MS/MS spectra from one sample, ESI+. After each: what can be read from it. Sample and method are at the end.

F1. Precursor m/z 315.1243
150.0655 103
149.0610 999 C9H9O2+ (piece *CCOC(=O)c1ccccc1)
105.0345 118 C7H5O+ benzoyl
Best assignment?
[M+H]+ of C18H18O5, probably Diethylene glycol dibenzoate, O=C(OCCOCCOC(=O)c1ccccc1)c1ccccc1. (p = 0.84). Retention 1.1 min.
Chance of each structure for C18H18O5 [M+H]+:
- Diethylene glycol dibenzoate, O=C(OCCOCCOC(=O)c1ccccc1)c1ccccc1, p=0.84
- not listed, p=0.16

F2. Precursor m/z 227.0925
214.0469 103
195.1099 88
195.0102 80
183.9984 120
179.0018 78
167.0718 200 C9H11O3+ (loss of C2H4O2)
167.0474 103
161.9666 85
157.0055 115
151.1129 205
151.0352 160
149.0610 999 C9H9O2+ (loss of C2H6O3)
141.9587 115
137.0628 80
123.0808 85 C8H11O+
123.0425 88
117.9767 80
105.0342 288 C7H5O+
99.0797 83 C6H11O+
99.0458 95
84.9576 88
84.0839 90
Annotation?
Likely formula C11H14O5 ([M+H]+, ion C11H15O5+). (p = 0.81). Retention 1.2 min.
Chance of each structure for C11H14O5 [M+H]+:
- epoxyserinone B, COC1=CC(=O)C2(C)OC23CC(C)OC13O, p=0.14
- methyl 2-hydroxy-2-[2-(methoxymethoxy)phenyl]acetate, COCOc1ccccc1C(O)C(=O)OC, p=0.04
- CC(=O)OC1C=CC(=O)C2OC(C)(C)OC12, p=0.03
- not listed, p=0.79

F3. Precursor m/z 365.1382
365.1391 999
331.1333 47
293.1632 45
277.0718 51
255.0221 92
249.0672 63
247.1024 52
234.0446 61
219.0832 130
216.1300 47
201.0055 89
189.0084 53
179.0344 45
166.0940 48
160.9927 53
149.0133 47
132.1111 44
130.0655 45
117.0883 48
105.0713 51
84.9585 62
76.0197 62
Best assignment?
Ion formula probably C20H22NaO5+. This ion alone may not settle the call. Retention 1.2 min.

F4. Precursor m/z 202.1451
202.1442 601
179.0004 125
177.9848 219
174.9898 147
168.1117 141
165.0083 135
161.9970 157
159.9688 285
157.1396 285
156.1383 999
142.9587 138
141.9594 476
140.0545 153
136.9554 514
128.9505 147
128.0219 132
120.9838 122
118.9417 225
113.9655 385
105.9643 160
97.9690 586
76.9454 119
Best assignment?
Ion formula probably C10H20NO3+. Much of the strong signal is not assigned to this ion. Retention 1.2 min.

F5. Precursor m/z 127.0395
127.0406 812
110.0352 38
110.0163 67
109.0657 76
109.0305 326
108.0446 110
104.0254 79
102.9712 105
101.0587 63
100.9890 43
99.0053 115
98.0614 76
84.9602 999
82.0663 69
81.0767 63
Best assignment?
Ion formula probably C6H7O3+. This scan alone may not settle the call. Much of the strong signal is not assigned to this ion. Retention 1.3 min.

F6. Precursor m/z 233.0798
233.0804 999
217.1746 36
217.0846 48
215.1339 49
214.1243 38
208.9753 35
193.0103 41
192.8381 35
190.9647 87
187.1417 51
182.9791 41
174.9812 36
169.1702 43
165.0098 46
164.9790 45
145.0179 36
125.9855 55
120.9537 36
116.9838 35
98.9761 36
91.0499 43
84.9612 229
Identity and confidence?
Ion formula probably C11H14NaO4+. This ion alone may not settle the call. Retention 1.3 min.

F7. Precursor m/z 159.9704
159.9702 985 precursor
146.9605 101
141.9594 729 C4NO3S+ (loss of H2O)
135.9562 154
131.9748 426 C3H2NO3S+ (loss of CO)
126.0290 82
125.0645 87
124.9990 82
120.0128 142
118.9415 144
115.0362 82
114.9576 195
113.9624 454
113.0620 99
108.9624 103
107.9513 149
102.9732 89
102.0951 108
100.9911 96
100.9458 103
97.9687 999 C3NOS+ (loss of CH2O3)
84.9591 344
Which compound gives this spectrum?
Ion formula probably C4H2NO4S+. (p = 0.61). Retention 1.4 min.

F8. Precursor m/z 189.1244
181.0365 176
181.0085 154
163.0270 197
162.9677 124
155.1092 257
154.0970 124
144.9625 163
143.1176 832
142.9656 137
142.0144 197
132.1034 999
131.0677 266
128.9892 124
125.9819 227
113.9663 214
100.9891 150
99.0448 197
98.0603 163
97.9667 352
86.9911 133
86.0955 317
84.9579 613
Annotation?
Tentatively Gly-Leu, CC(C)CC(NC(=O)CN)C(=O)O or a related isomer (C8H16N2O3, [M+H]+). Much of the strong signal is not assigned to this ion. Retention 1.4 min.

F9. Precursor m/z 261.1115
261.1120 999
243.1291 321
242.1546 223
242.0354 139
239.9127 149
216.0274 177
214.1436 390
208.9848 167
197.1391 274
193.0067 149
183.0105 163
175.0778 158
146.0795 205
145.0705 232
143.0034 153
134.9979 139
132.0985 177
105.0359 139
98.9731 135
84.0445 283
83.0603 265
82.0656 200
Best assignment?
Ion formula probably C13H18NaO4+. This ion alone may not settle the call. Much of the strong signal is not assigned to this ion. Retention 1.5 min.

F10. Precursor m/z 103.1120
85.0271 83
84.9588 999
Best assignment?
Ion formula C6H15O+; adduct and structure open. This scan alone may not settle the call. Much of the strong signal is not assigned to this ion. Retention 1.5 min.

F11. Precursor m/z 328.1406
310.1300 999 C15H20NO6+ (loss of H2O)
308.9269 116
293.1260 225 C15H19NO5+•
292.1282 394
264.1233 384 C14H18NO4+ (loss of CH2O2 + H2O)
229.0160 122
211.0769 112 C14H11O2+
205.0160 109
183.0067 126
178.0147 122
173.0798 122
172.9820 152
164.9937 162
162.0921 218 C10H12NO+
132.0814 179 C9H10N+
129.0646 146
114.0199 119 C4H4NO3+
105.0348 222 C7H5O+
103.0592 215
101.9922 112
92.0325 109
88.0187 122
Which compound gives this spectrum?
Likely formula C15H21NO7 ([M+H]+, ion C15H22NO7+). This scan alone may not settle the call. (p = 0.78). Retention 1.5 min.

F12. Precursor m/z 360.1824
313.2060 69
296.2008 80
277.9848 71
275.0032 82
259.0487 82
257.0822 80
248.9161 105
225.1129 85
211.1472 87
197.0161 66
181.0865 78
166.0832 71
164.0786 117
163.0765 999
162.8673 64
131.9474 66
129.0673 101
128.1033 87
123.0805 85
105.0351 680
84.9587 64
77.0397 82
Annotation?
Ion formula C20H26NO5+; adduct and structure open. Much of the strong signal is not assigned to this ion. Retention 1.5 min.

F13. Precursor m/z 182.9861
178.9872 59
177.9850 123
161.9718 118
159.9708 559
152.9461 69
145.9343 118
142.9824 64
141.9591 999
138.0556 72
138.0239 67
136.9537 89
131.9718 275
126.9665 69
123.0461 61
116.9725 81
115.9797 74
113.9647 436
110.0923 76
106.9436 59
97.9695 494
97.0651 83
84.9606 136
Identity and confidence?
Likely inorganic or metal-containing ion. (p = 0.80). Retention 1.5 min.

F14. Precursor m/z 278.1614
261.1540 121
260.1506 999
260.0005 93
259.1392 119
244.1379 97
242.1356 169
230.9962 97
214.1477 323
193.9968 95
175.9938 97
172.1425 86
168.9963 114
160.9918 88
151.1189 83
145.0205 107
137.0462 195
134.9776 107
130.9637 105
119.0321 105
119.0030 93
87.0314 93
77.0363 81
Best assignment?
Ion formula C12H24NO6+; adduct and structure open. This scan alone may not settle the call. Retention 1.6 min.

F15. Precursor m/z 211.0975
211.0975 83 precursor
207.1395 49
166.9839 50
165.0641 80
164.0153 80
150.0629 115
149.0600 999 C9H9O2+ (loss of C2H6O2)
144.9569 39
143.9975 52
136.9454 52
134.0427 78
128.9881 78
125.9937 54
123.0443 44 C7H7O2+ (loss of C4H8O2)
120.9528 68
108.9110 39
106.0381 167
105.9358 44
105.0347 374 C7H5O+
104.9535 41
100.0366 49
92.9508 42
Identity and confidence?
Tentatively 2-(2-Hydroxyethoxy)ethyl benzoate, O=C(OCCOCCO)c1ccccc1 (C11H14O4, [M+H]+). Class: Benzene and substituted derivatives. This scan alone may not settle the call. (p = 0.66). Retention 1.7 min.
Chance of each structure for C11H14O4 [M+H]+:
- 2-(2-Hydroxyethoxy)ethyl benzoate, O=C(OCCOCCO)c1ccccc1, p=0.66
- not listed, p=0.34

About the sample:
Source: Homo sapiens
Instrument: maXis
Extract: 90% ethanol
Treatment: antibiotic use: <1 week
Clinical group: rotavirus vaccine non-responder
Material: stool
Cesarean delivery: No
Data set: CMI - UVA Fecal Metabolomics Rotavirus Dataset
Keywords: CMI, GNPS, Fecal, Metabolomics
